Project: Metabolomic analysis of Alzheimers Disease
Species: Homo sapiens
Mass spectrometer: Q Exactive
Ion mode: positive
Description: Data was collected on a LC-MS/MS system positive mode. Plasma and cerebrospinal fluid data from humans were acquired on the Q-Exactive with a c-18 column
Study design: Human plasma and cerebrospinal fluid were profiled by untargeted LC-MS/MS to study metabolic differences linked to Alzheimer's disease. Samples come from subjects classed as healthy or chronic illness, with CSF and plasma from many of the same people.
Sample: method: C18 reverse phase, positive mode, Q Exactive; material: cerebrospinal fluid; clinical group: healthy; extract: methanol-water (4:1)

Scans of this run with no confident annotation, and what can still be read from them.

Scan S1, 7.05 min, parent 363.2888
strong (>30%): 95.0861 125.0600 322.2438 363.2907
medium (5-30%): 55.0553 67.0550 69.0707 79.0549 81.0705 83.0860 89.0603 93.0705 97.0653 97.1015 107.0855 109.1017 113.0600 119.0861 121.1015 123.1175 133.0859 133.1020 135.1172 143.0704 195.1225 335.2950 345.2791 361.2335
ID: Tentative composition C23H39O3+. (p = 0.69).
Peak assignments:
- m/z 55.0553 C4H7+
- m/z 67.0550 C5H7+
- m/z 69.0707 C5H9+
- m/z 79.0549 C6H7+
- m/z 81.0705 C6H9+
- m/z 83.0860 C6H11+
- m/z 93.0705 C7H9+
- m/z 95.0861 C7H11+
- m/z 97.0653 C6H9O+
- m/z 97.1015 C7H13+
- m/z 107.0855 C8H11+
- m/z 109.1017 C8H13+
- m/z 113.0600 C6H9O2+
- m/z 119.0861 C9H11+
- m/z 125.0600 C7H9O2+
- m/z 133.1020 C10H13+
- m/z 135.1172 C10H15+
- m/z 143.0704 C7H11O3+
- m/z 335.2950 C22H39O2+ (CO lost)
- m/z 345.2791 C23H37O2+ (H2O lost)
- m/z 363.2907 precursor

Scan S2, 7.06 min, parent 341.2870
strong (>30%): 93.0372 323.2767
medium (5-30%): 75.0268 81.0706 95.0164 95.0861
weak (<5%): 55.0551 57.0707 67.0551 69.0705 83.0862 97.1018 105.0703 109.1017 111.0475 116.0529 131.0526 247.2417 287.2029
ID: Mass differences fit H2O to 323.2767. By mass alone: 95.0861 C7H11+, 81.0706 C6H9+.

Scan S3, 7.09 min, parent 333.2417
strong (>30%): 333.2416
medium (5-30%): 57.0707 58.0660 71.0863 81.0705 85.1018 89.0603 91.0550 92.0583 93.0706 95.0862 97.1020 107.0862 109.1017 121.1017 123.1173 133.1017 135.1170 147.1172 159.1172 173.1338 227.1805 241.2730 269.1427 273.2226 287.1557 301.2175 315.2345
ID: Mass differences fit CH4O to 301.2175, C2H4O2 to 273.2226. By mass alone: 159.1172 C12H15+, 147.1172 C11H15+, 135.1170 C10H15+, 133.1017 C10H13+, 109.1017 C8H13+, 107.0862 C8H11+, 97.1020 C7H13+, 95.0862 C7H11+, 93.0706 C7H9+, 91.0550 C7H7+, 89.0603 C4H9O2+, 85.1018 C6H13+, 81.0705 C6H9+, 71.0863 C5H11+.

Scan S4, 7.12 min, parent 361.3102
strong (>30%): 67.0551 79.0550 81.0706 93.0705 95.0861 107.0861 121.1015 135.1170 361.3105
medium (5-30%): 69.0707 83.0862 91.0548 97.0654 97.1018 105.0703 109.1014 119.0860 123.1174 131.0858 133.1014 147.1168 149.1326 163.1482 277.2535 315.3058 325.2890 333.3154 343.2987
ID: Likely the lipid FA 24:4 (C24H40O2, [M+H]+). (p = 0.83).
Peak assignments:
- m/z 67.0551 C5H7+
- m/z 69.0707 C5H9+
- m/z 79.0550 C6H7+
- m/z 81.0706 C6H9+
- m/z 83.0862 C6H11+
- m/z 91.0548 C7H7+
- m/z 93.0705 C7H9+
- m/z 95.0861 C7H11+
- m/z 97.0654 C6H9O+
- m/z 97.1018 C7H13+
- m/z 105.0703 C8H9+
- m/z 107.0861 C8H11+
- m/z 109.1014 C8H13+
- m/z 119.0860 C9H11+
- m/z 131.0858 C10H11+
- m/z 133.1014 C10H13+
- m/z 135.1170 C10H15+
- m/z 147.1168 C11H15+
- m/z 149.1326 C11H17+
- m/z 163.1482 C12H19+ (C12H22O2 lost)
- m/z 277.2535 C19H33O+ (C5H8O lost)
- m/z 315.3058 C23H39+ (CH2O2 lost)
- m/z 361.3105 precursor

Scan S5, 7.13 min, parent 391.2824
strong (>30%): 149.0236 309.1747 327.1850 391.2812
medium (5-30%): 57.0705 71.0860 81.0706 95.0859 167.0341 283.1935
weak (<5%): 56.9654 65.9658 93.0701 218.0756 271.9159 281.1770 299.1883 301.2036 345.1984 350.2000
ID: By mass alone: 95.0859 C7H11+, 81.0706 C6H9+, 71.0860 C5H11+, 57.0705 C4H9+.

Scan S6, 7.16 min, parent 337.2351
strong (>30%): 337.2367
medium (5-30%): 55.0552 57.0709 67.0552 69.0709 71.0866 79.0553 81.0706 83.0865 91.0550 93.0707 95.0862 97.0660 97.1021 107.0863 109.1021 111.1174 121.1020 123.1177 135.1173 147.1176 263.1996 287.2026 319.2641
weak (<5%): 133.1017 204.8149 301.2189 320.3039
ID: Tentative composition C18H34NaO4+. (p = 0.53).
Peak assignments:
- m/z 55.0552 C4H7+
- m/z 57.0709 C4H9+
- m/z 67.0552 C5H7+
- m/z 69.0709 C5H9+
- m/z 71.0866 C5H11+
- m/z 79.0553 C6H7+
- m/z 81.0706 C6H9+
- m/z 83.0865 C6H11+
- m/z 91.0550 C7H7+
- m/z 93.0707 C7H9+
- m/z 95.0862 C7H11+
- m/z 97.0660 C6H9O+
- m/z 97.1021 C7H13+
- m/z 107.0863 C8H11+
- m/z 109.1021 C8H13+
- m/z 111.1174 C8H15+
- m/z 133.1017 C10H13+
- m/z 135.1173 C10H15+
- m/z 147.1176 C11H15+ (C7H19NaO4 lost)
- m/z 263.1996 C15H28NaO2+ (C3H6O2 lost)
- m/z 337.2367 precursor

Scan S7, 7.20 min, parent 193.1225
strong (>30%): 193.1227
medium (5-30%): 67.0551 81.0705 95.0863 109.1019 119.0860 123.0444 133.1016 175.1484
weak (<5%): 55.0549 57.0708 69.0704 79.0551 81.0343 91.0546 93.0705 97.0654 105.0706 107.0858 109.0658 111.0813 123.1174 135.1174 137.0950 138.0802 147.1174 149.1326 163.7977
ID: Ion formula C12H17O2+; adduct and structure open. (p = 1.00).
Peak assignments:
- m/z 55.0549 C4H7+ (C8H10O2 lost)
- m/z 57.0708 C4H9+ (C8H8O2 lost)
- m/z 67.0551 C5H7+ (C7H10O2 lost)
- m/z 69.0704 C5H9+ (C7H8O2 lost)
- m/z 79.0551 C6H7+ (C6H10O2 lost)
- m/z 81.0343 C5H5O+ (C7H12O lost)
- m/z 81.0705 C6H9+ (C6H8O2 lost)
- m/z 91.0546 C7H7+ (C5H10O2 lost)
- m/z 93.0705 C7H9+ (C5H8O2 lost)
- m/z 95.0863 C7H11+ (C5H6O2 lost)
- m/z 97.0654 C6H9O+ (C6H8O lost)
- m/z 105.0706 C8H9+ (C4H8O2 lost)
- m/z 107.0858 C8H11+ (C4H6O2 lost)
- m/z 109.0658 C7H9O+ (C5H8O lost)
- m/z 109.1019 C8H13+ (C4H4O2 lost)
- m/z 111.0813 C7H11O+ (C5H6O lost)
- m/z 119.0860 C9H11+ (C3H6O2 lost)
- m/z 123.0444 C7H7O2+ (C5H10 lost)
- m/z 133.1016 C10H13+ (C2H4O2 lost)
- m/z 135.1174 C10H15+ (C2H2O2 lost)
- m/z 147.1174 C11H15+ (CH2O2 lost)
- m/z 149.1326 C11H17+ (CO2 lost)
- m/z 193.1227 precursor

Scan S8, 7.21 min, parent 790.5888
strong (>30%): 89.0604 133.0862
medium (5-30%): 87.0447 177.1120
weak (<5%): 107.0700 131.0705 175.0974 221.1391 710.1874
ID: Tentative composition C39H84NO14+. (p = 0.58).
Peak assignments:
- m/z 87.0447 C4H7O2+
- m/z 89.0604 C4H9O2+
- m/z 133.0862 C6H13O3+
- m/z 177.1120 C8H17O4+
Chance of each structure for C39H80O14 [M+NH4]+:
- CCCCCCCCCCCCCOCCOCCOCCOCCOCCOCCOCCOCCOCCOCCOCCOCCOCCO 0.47
- none of these 0.53

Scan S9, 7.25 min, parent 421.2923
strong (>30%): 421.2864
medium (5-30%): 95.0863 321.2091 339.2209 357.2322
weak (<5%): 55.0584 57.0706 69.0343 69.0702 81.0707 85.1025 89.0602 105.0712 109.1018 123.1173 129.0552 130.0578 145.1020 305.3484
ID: By mass alone: 145.1020 C11H13+, 129.0552 C6H9O3+, 109.1018 C8H13+, 95.0863 C7H11+, 89.0602 C4H9O2+, 81.0707 C6H9+, 69.0702 C5H9+, 69.0343 C4H5O+, 57.0706 C4H9+.

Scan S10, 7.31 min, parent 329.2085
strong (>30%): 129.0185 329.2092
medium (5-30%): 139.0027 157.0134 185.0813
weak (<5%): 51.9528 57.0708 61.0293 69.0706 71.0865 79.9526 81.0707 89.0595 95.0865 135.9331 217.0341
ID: Ion formula C19H30NaO3+; adduct and structure open. This ion alone may not settle the call.

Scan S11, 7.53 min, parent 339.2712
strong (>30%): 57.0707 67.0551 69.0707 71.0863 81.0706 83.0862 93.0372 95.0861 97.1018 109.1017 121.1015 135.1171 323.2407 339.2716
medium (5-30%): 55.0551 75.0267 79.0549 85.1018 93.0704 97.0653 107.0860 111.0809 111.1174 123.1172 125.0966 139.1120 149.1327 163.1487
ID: Formula candidates: C21H39OS+ (score 0.77, explains 90%). Under C21H39OS+: fragment formulas: 323.2407 C20H35OS+, 163.1487 C12H19+, 149.1327 C11H17+, 139.1120 C9H15O+, 135.1171 C10H15+, 125.0966 C8H13O+, 111.1174 C8H15+, 111.0809 C7H11O+, 109.1017 C8H13+, 107.0860 C8H11+, 97.1018 C7H13+, 97.0653 C6H9O+, 95.0861 C7H11+, 93.0704 C7H9+, 93.0372 C3H9OS+, 85.1018 C6H13+, 83.0862 C6H11+, 81.0706 C6H9+, 79.0549 C6H7+, 75.0267 C3H7S+, 71.0863 C5H11+, 69.0707 C5H9+, 67.0551 C5H7+, 57.0707 C4H9+, 55.0551 C4H7+.

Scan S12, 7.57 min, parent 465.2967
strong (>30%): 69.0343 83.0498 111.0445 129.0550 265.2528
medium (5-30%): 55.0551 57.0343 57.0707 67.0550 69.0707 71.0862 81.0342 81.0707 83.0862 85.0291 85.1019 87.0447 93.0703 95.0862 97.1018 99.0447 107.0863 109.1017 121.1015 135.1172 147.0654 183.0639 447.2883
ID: Mass differences fit H2O to 447.2883. Formula candidates: C23H46O7P+ (score 0.54, explains 93%); C25H41N2O6+ (score 0.41, explains 93%). Top candidate: [M+H]+ of C23H45O7P. Under C23H46O7P+: assigned ions: 447.2883 C23H44O6P+, 265.2528 C18H33O+, 147.0654 C6H11O4+, 135.1172 C10H15+, 129.0550 C6H9O3+, 111.0445 C6H7O2+, 109.1017 C8H13+, 107.0863 C8H11+, 99.0447 C5H7O2+, 97.1018 C7H13+, 95.0862 C7H11+, 93.0703 C7H9+, 87.0447 C4H7O2+, 85.1019 C6H13+, 85.0291 C4H5O2+, 83.0862 C6H11+, 83.0498 C5H7O+, 81.0707 C6H9+, 81.0342 C5H5O+, 71.0862 C5H11+, 69.0707 C5H9+, 69.0343 C4H5O+, 67.0550 C5H7+, 57.0707 C4H9+, 57.0343 C3H5O+, 55.0551 C4H7+.

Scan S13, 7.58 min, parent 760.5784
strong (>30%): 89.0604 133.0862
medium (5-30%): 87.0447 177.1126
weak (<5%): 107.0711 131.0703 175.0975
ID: Tentatively CCCCCCCCCCCCCCOCCOCCOCCOCCOCCOCCOCCOCCOCCOCCOCCOCCO or a related isomer (C38H78O13, [M+NH4]+). (p = 0.65).
Peak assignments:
- m/z 87.0447 C4H7O2+
- m/z 89.0604 C4H9O2+
- m/z 133.0862 C6H13O3+
- m/z 177.1126 C8H17O4+
Chance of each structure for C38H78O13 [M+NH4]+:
- CCCCCCCCCCCCCCOCCOCCOCCOCCOCCOCCOCCOCCOCCOCCOCCOCCO 0.65
- none of these 0.35

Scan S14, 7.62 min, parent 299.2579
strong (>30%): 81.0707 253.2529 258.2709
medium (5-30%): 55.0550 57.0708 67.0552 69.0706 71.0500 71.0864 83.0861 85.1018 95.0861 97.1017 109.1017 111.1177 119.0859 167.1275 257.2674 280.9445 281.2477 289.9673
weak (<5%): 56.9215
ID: Tentatively 5-Ketostearic acid, CCCCCCCCCCCCCC(=O)CCCC(=O)O or a related isomer (C18H34O3, [M+H]+). (p = 0.54).
Peak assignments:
- m/z 55.0550 C4H7+
- m/z 57.0708 C4H9+
- m/z 67.0552 C5H7+
- m/z 69.0706 C5H9+
- m/z 71.0500 C4H7O+
- m/z 71.0864 C5H11+
- m/z 81.0707 C6H9+
- m/z 83.0861 C6H11+
- m/z 85.1018 C6H13+
- m/z 95.0861 C7H11+
- m/z 97.1017 C7H13+
- m/z 109.1017 C8H13+ (C10H22O3 lost)
- m/z 111.1177 C8H15+ (C10H20O3 lost)
- m/z 119.0859 C9H11+ (C9H24O3 lost)
- m/z 253.2529 C17H33O+ (CH2O2 lost)
Chance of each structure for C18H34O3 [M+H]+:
- 5-Ketostearic acid, CCCCCCCCCCCCCC(=O)CCCC(=O)O 0.54
- none of these 0.46

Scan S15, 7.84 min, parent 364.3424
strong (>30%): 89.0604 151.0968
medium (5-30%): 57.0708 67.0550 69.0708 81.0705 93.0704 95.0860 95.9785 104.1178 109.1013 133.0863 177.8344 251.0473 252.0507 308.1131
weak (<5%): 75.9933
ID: Tentative composition C20H46NO4+. (p = 0.72).
Peak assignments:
- m/z 57.0708 C4H9+
- m/z 67.0550 C5H7+
- m/z 69.0708 C5H9+
- m/z 81.0705 C6H9+
- m/z 93.0704 C7H9+
- m/z 95.0860 C7H11+
- m/z 109.1013 C8H13+
- m/z 151.0968 C6H15O4+
Chance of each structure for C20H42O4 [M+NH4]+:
- 2-[2-(2-tetradecoxyethoxy)ethoxy]ethanol, CCCCCCCCCCCCCCOCCOCCOCCO 0.44
- 2-[2-(2-tetradecan-2-yloxyethoxy)ethoxy]ethanol, CCCCCCCCCCCCC(C)OCCOCCOCCO 0.06
- none of these 0.50

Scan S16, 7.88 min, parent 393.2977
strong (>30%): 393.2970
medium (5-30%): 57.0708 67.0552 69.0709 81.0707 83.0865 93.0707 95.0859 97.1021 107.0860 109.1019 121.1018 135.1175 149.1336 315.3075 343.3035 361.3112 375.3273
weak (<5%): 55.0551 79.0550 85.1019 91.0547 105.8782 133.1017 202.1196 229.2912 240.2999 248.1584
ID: C22H42NaO4+; most likely C22H42O4 as [M+Na]+. No structure assigned. (p = 0.82).
Peak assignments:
- m/z 55.0551 C4H7+
- m/z 57.0708 C4H9+
- m/z 67.0552 C5H7+
- m/z 69.0709 C5H9+
- m/z 79.0550 C6H7+
- m/z 81.0707 C6H9+
- m/z 83.0865 C6H11+
- m/z 85.1019 C6H13+
- m/z 91.0547 C7H7+
- m/z 93.0707 C7H9+
- m/z 95.0859 C7H11+
- m/z 97.1021 C7H13+
- m/z 107.0860 C8H11+
- m/z 109.1019 C8H13+
- m/z 133.1017 C10H13+
- m/z 135.1175 C10H15+
- m/z 149.1336 C11H17+
- m/z 393.2970 precursor
Chance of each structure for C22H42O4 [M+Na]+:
- Docosanedioate, O=C(O)CCCCCCCCCCCCCCCCCCCCC(=O)O 0.18
- none of these 0.82

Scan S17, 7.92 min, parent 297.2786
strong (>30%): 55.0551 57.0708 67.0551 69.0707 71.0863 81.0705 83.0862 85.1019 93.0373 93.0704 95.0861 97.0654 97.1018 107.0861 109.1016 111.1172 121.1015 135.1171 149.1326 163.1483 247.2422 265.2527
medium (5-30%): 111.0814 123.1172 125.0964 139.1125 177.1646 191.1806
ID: Tentatively the lipid FA 18:1 methyl ester (C19H36O2, [M+H]+). (p = 0.65).
Peak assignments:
- m/z 55.0551 C4H7+
- m/z 57.0708 C4H9+
- m/z 67.0551 C5H7+
- m/z 69.0707 C5H9+
- m/z 71.0863 C5H11+
- m/z 81.0705 C6H9+
- m/z 83.0862 C6H11+
- m/z 85.1019 C6H13+
- m/z 93.0704 C7H9+
- m/z 95.0861 C7H11+
- m/z 97.0654 C6H9O+
- m/z 97.1018 C7H13+
- m/z 107.0861 C8H11+ (C11H26O2 lost)
- m/z 109.1016 C8H13+ (C11H24O2 lost)
- m/z 111.0814 C7H11O+ (C12H26O lost)
- m/z 111.1172 C8H15+ (C11H22O2 lost)
- m/z 125.0964 C8H13O+ (C11H24O lost)
- m/z 135.1171 C10H15+ (C9H22O2 lost)
- m/z 139.1125 C9H15O+ (C10H22O lost)
- m/z 149.1326 C11H17+ (C8H20O2 lost)
- m/z 163.1483 C12H19+ (C7H18O2 lost)
- m/z 247.2422 C18H31+ (CH6O2 lost)

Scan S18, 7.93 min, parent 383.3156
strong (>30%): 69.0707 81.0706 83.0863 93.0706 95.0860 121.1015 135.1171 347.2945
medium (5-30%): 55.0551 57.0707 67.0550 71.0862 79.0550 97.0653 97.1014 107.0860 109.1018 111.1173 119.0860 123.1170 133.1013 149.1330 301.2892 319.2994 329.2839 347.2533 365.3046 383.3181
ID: Ion formula C23H43O4+; adduct and structure open. (p = 0.98).
Peak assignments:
- m/z 55.0551 C4H7+
- m/z 57.0707 C4H9+
- m/z 67.0550 C5H7+
- m/z 69.0707 C5H9+
- m/z 71.0862 C5H11+
- m/z 79.0550 C6H7+
- m/z 81.0706 C6H9+
- m/z 83.0863 C6H11+
- m/z 93.0706 C7H9+
- m/z 95.0860 C7H11+
- m/z 97.0653 C6H9O+
- m/z 97.1014 C7H13+
- m/z 107.0860 C8H11+
- m/z 109.1018 C8H13+
- m/z 111.1173 C8H15+
- m/z 119.0860 C9H11+
- m/z 133.1013 C10H13+
- m/z 135.1171 C10H15+
- m/z 149.1330 C11H17+
- m/z 383.3181 precursor
Chance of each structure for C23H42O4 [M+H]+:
- [(E,2S)-2-hydroxy-4-oxohenicos-12-enyl] acetate, CCCCCCCCC=CCCCCCCCC(=O)CC(O)COC(C)=O 0.10
- none of these 0.90

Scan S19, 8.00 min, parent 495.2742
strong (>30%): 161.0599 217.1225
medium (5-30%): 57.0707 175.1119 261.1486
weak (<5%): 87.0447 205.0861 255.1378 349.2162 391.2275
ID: Tentative composition C30H39O6+. (p = 0.60).
Peak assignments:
- m/z 57.0707 C4H9+
- m/z 87.0447 C4H7O2+
- m/z 161.0599 C10H9O2+
- m/z 175.1119 C12H15O+
- m/z 217.1225 C14H17O2+
